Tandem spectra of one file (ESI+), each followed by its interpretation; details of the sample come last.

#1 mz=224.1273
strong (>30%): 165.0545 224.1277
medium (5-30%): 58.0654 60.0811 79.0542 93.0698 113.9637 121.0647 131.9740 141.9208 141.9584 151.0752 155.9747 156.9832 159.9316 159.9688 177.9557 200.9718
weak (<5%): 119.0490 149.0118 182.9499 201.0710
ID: The ion is C12H18NO3+. A better scan would help confirm this. Retention 3.0 min.

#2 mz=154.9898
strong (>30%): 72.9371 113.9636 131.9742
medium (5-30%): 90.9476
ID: Reads as inorganic or metal-containing ion. Retention 2.8 min.

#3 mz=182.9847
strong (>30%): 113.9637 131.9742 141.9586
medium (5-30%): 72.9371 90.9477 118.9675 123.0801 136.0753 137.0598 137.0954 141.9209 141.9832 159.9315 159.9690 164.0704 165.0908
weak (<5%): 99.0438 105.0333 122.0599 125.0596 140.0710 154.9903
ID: Reads as inorganic or metal-containing ion. Retention 3.0 min.

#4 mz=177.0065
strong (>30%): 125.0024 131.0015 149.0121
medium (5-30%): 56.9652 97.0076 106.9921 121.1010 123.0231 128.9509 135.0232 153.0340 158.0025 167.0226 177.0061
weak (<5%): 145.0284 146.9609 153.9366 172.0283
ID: Probably not a sample metabolite as such: calcium adduct ion, CaC5H8NO2Na+. Retention 2.8 min.

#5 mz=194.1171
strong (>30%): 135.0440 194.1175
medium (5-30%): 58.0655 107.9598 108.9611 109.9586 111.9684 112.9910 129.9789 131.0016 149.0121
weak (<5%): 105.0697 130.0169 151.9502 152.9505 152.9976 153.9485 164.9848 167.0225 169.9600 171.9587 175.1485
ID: Ion formula probably C11H16NO2+. Retention 2.9 min.

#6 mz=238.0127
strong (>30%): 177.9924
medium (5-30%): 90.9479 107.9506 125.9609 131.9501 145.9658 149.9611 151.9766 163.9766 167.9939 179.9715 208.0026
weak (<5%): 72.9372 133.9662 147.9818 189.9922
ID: Reads as inorganic or metal-containing ion. Retention 2.9 min.

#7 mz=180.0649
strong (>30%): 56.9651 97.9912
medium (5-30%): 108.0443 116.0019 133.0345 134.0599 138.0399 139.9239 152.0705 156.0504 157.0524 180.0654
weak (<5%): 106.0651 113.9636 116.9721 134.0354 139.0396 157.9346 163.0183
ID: The ion is C9H10NO3+. Some main peaks are unassigned, so the spectrum may be mixed. Retention 2.9 min.

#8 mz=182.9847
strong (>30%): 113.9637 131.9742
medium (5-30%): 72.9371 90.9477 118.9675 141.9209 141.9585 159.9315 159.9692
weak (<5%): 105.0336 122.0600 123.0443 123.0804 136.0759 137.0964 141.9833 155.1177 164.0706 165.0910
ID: Reads as inorganic or metal-containing ion. Retention 2.8 min.

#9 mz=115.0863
strong (>30%): 115.0866 [C5H11N2O+ precursor]
medium (5-30%): 58.0654 [C3H8N+ loss of C2H3NO] 87.0917 [C4H11N2+ loss of CO]
weak (<5%): 56.0498 [C3H6N+ loss of C2H5NO]
ID: Tentatively 1,3-Dimethyl-2-imidazolidinone, CN1CCN(C)C1=O (C5H10N2O, [M+H]+). Retention 3.0 min.
Ranked candidates for C5H10N2O [M+H]+: 1,3-Dimethyl-2-imidazolidinone, CN1CCN(C)C1=O 0.68 | 1-methylpiperazin-2-one, CN1CCNCC1=O 0.07 | other 0.25

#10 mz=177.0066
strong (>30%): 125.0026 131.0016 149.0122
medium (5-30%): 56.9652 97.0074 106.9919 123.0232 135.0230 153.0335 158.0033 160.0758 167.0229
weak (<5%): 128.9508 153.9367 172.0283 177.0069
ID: Probably not a sample metabolite as such: calcium adduct ion, CaC5H8NO2Na+. Retention 2.9 min.

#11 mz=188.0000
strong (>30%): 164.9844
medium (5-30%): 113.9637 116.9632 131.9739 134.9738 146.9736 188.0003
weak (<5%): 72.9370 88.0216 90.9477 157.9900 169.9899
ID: Reads as inorganic or metal-containing ion. Retention 3.0 min.

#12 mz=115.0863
strong (>30%): 115.0865 [C5H11N2O+ precursor]
medium (5-30%): 58.0654 [C3H8N+ loss of C2H3NO] 87.0916 [C4H11N2+ loss of CO]
weak (<5%): 56.0498 [C3H6N+ loss of C2H5NO]
ID: Tentatively 1,3-Dimethyl-2-imidazolidinone, CN1CCN(C)C1=O (C5H10N2O, [M+H]+). Retention 2.8 min.
Ranked candidates for C5H10N2O [M+H]+: 1,3-Dimethyl-2-imidazolidinone, CN1CCN(C)C1=O 0.68 | 1-methylpiperazin-2-one, CN1CCNCC1=O 0.07 | other 0.25

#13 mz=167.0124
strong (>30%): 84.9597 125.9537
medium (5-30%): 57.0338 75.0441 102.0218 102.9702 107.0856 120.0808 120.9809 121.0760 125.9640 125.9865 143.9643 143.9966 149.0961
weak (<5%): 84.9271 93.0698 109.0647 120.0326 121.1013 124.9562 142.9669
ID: Reads as inorganic or metal-containing ion. A better scan would help confirm this. Retention 2.8 min.

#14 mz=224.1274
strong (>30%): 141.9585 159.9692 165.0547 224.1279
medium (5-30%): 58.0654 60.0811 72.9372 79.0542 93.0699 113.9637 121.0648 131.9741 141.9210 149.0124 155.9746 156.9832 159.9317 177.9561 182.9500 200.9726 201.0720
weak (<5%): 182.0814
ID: Ion formula probably C12H18NO3+. A better scan would help confirm this. Retention 2.8 min.

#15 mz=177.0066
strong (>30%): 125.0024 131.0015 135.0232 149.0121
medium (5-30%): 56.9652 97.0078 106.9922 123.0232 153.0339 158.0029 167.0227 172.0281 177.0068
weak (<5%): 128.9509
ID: Probably not a sample metabolite as such: calcium adduct ion, CaC5H8NO2Na+. Retention 3.1 min.

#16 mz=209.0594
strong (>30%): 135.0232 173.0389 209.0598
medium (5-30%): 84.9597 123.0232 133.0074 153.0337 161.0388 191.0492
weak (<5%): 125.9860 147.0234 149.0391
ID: Ion formula probably C14H9O2+. A better scan would help confirm this. Retention 3.0 min.

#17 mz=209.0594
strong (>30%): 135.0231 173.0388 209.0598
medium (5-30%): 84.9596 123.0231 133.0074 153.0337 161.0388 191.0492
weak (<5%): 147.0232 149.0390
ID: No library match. Formula candidates: C14H9O2+, score 0.87. Neutral losses: H2O to 191.0492, 2 H2O to 173.0388. Retention 2.8 min.

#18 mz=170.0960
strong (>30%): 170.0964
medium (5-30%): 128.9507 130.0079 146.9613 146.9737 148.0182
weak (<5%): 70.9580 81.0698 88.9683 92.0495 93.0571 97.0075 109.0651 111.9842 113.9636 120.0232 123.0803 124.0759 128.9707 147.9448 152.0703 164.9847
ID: Ion formula probably C12H12N+. Retention 3.1 min.

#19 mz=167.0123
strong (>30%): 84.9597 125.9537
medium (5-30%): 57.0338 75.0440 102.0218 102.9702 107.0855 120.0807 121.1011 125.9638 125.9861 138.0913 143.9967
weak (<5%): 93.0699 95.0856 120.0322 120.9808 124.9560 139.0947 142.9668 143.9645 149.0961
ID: Reads as inorganic or metal-containing ion. A better scan would help confirm this. Retention 2.9 min.

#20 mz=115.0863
strong (>30%): 115.0865 [C5H11N2O+ precursor]
medium (5-30%): 58.0654 [C3H8N+ loss of C2H3NO] 87.0916 [C4H11N2+ loss of CO]
weak (<5%): 56.0498 [C3H6N+ loss of C2H5NO]
ID: Tentatively 1,3-Dimethyl-2-imidazolidinone, CN1CCN(C)C1=O (C5H10N2O, [M+H]+). Retention 2.9 min.
Ranked candidates for C5H10N2O [M+H]+: 1,3-Dimethyl-2-imidazolidinone, CN1CCN(C)C1=O 0.68 | 1-methylpiperazin-2-one, CN1CCNCC1=O 0.07 | other 0.25

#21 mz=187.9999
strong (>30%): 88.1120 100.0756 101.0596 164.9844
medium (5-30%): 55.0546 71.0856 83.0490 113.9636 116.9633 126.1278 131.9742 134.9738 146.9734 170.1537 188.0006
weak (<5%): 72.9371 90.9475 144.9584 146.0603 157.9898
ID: Probably not a sample metabolite as such: iron adduct ion, FeC5H10NO3+. Retention 2.8 min.

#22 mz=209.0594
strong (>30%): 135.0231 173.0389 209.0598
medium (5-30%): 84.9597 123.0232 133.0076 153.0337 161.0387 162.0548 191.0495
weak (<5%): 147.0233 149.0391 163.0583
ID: Probably not a sample metabolite as such: calcium adduct ion, CaC8H13N2O2+. Retention 2.9 min.

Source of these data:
Species: Pan troglodytes
Mass spectrometer: Q Exactive
Preparation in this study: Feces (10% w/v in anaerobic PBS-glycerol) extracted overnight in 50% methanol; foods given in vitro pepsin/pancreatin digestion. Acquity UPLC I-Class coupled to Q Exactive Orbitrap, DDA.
Method: LC-MS/MS, Q Exactive, DDA
Extract: 50% methanol
Material: feces
Project: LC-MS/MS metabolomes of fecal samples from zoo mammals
